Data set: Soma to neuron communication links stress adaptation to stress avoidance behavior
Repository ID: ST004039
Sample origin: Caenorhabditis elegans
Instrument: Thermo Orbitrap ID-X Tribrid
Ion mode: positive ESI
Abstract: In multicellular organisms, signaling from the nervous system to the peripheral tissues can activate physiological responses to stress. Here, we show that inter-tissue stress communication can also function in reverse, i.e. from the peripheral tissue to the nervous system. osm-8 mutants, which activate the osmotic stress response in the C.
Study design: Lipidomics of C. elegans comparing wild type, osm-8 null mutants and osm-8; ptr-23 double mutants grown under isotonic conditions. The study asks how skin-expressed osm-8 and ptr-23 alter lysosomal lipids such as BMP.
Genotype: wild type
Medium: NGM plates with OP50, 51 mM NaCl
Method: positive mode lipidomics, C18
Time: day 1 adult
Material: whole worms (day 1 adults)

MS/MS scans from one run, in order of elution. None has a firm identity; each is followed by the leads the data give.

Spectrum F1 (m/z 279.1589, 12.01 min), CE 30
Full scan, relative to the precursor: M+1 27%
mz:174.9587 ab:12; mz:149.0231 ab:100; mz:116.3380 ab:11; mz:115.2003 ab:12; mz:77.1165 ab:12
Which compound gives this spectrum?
The ion is C16H23O4+. This scan alone may not settle the call.
Peak assignments: 149.0231 C8H5O3+ loss of C8H18O
Structure candidates for C16H22O4 [M+H]+, most likely first: Dibutyl phthalate, CCCCOC(=O)c1ccccc1C(=O)OCCCC, p=0.23; Octyl hydrogen phthalate, CCCCCCCCOC(=O)c1ccccc1C(=O)O, p=0.05; Diisobutyl phthalate, CC(C)COC(=O)c1ccccc1C(=O)OCC(C)C, p=0.05; something else, p=0.67

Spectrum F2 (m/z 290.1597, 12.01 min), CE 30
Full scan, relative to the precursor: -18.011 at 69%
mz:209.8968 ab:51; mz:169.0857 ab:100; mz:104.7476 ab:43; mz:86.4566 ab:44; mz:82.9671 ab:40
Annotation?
Tentative composition C13H24NO6+. This scan alone may not settle the call. Some main peaks are unassigned, so the spectrum may be mixed.

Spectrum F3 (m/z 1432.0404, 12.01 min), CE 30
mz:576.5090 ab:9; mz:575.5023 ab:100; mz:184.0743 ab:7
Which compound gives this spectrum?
Tentative composition C78H149N2O16P2+. Another ion of the same compound would help confirm this. Some main peaks are unassigned, so the spectrum may be mixed.

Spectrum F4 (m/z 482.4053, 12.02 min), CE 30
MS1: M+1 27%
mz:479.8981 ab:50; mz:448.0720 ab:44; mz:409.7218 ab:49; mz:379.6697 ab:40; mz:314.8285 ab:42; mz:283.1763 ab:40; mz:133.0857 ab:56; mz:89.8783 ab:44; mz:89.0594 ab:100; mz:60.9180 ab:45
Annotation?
The ion is C25H56NO7+. This scan alone may not settle the call. Some main peaks are unassigned, so the spectrum may be mixed.

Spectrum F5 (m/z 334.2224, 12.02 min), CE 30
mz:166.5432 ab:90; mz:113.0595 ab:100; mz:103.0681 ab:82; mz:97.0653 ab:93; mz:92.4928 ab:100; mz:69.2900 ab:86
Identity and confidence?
The ion is C16H32NO6+. Some main peaks are unassigned, so the spectrum may be mixed. The spectrum may be mixed.

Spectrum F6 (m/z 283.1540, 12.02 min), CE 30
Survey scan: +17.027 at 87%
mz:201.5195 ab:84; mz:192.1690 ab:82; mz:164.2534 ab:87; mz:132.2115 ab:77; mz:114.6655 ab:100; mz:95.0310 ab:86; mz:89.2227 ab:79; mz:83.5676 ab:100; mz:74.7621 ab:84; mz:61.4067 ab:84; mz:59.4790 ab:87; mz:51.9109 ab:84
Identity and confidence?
Tentative composition C15H23O5+. May be an in-source fragment. Some main peaks are unassigned, so the spectrum may be mixed.

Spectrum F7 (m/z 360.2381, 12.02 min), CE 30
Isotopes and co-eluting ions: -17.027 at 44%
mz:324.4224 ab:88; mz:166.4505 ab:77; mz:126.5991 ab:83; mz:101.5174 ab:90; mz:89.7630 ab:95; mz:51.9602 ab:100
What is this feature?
Tentative composition C18H34NO6+. Another ion of the same compound would help confirm this. Some main peaks are unassigned, so the spectrum may be mixed.

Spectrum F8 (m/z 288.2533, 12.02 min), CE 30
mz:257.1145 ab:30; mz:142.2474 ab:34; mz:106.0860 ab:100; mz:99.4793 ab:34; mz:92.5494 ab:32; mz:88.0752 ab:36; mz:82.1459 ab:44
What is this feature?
C16H34NO3+; most likely C16H33NO3 as [M+H]+. No structure assigned. Some main peaks are unassigned, so the spectrum may be mixed.

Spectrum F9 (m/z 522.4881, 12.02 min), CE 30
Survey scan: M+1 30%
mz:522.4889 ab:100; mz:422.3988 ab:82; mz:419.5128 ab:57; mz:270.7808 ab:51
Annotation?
Tentative composition C33H64NO3+. This scan alone may not settle the call.

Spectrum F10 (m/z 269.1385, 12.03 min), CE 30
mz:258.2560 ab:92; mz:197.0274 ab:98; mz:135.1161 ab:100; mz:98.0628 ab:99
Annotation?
Tentative composition C14H21O5+. This scan alone may not settle the call. Some main peaks are unassigned, so the spectrum may be mixed. The spectrum may be mixed.

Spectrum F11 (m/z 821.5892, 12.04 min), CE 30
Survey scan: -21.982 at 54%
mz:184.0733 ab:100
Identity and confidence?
Tentative composition C47H83NO8P+.

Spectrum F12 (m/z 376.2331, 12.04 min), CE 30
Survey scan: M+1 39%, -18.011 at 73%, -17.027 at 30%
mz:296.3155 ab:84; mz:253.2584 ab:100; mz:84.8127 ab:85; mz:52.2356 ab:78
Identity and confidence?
Tentative composition C18H34NO7+. This scan alone may not settle the call. Some main peaks are unassigned, so the spectrum may be mixed.

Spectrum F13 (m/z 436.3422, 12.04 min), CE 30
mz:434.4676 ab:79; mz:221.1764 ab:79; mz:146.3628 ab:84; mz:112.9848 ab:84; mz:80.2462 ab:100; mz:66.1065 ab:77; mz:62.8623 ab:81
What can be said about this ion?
Tentative composition C26H46NO4+. This scan alone may not settle the call. Some main peaks are unassigned, so the spectrum may be mixed. The spectrum may be mixed.

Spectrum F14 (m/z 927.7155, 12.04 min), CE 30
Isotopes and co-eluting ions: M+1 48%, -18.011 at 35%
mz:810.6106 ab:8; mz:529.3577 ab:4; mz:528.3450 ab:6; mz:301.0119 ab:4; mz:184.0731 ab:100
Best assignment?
Probably PC 44:4;O, C52H96NO9P, as [M+NH4]+.
Peak assignments: 528.3450 C28H51NO6P+; 184.0731 C5H15NO4P+

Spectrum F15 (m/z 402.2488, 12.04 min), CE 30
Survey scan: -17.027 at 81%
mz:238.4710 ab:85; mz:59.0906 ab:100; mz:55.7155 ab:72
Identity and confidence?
Tentative composition C20H36NO7+. Another ion of the same compound would help confirm this. Some main peaks are unassigned, so the spectrum may be mixed.

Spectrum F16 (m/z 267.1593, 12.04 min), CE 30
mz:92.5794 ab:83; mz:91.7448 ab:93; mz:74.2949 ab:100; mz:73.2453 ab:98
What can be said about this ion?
The ion is C15H23O4+. This scan alone may not settle the call. Some main peaks are unassigned, so the spectrum may be mixed.

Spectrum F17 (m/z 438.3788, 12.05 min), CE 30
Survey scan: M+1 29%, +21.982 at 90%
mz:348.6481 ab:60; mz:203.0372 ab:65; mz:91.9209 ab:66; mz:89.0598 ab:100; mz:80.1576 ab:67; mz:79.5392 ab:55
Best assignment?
Tentative composition C23H52NO6+. This scan alone may not settle the call. Some main peaks are unassigned, so the spectrum may be mixed.

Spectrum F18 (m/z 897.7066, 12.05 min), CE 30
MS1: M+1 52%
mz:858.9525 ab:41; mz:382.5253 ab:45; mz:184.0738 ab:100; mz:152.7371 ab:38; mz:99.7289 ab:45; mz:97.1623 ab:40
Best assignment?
Tentative composition C51H98N2O8P+. This scan alone may not settle the call. Some main peaks are unassigned, so the spectrum may be mixed.

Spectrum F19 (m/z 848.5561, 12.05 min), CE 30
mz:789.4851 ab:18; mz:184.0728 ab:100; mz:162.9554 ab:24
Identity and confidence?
Probably PC 38:4, C46H84NO8P, as [M+K]+. Another ion of the same compound would help confirm this.
Peak assignments: 162.9554 C2H5KO4P+
